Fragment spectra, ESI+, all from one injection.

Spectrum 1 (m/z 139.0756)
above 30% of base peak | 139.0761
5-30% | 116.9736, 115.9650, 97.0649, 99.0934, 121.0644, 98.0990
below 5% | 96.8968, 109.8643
Likely formula C8H10O2 ([M+H]+, ion C8H11O2+). Observed at 518 s.

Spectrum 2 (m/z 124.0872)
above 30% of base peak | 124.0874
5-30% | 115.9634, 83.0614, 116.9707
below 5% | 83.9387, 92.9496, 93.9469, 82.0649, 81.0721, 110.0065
Ion formula C6H10N3+; adduct and structure open. A better scan would help confirm this. Observed at 519 s.

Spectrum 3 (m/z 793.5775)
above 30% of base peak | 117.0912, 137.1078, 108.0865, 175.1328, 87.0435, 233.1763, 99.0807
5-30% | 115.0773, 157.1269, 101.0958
Fragments with one fitting formula: 137.1078 C8H13N2+, 87.0435 C4H7O2+. No formula scored well. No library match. Observed at 519 s.

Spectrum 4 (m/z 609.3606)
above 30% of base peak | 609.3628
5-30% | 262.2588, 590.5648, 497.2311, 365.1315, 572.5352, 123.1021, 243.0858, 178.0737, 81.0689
No formula scored well. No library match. Observed at 519 s.

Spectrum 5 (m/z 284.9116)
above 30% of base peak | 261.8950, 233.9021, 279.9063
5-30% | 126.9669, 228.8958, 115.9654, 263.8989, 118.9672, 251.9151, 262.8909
Likely inorganic or metal-containing ion. Observed at 523 s.

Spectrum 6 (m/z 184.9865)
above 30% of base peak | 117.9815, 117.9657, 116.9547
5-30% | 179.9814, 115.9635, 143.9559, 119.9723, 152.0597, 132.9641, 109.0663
Likely inorganic or metal-containing ion. Observed at 526 s.

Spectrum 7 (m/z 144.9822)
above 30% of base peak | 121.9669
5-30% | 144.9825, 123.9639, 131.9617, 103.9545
Likely inorganic or metal-containing ion. Observed at 527 s.

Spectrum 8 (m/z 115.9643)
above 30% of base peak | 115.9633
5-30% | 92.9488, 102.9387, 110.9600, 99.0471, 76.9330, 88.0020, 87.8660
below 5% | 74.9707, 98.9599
Likely inorganic or metal-containing ion. Observed at 532 s.

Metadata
Organism: Homo sapiens
MS platform: maXis
Material: stool
Treatment: antibiotic use: <6 months
Cesarean delivery: No
Extract: 90% ethanol
Clinical group: rotavirus vaccine responder
Dataset: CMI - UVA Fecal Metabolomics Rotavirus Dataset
Tags: CMI, GNPS, Fecal, Metabolomics
MassIVE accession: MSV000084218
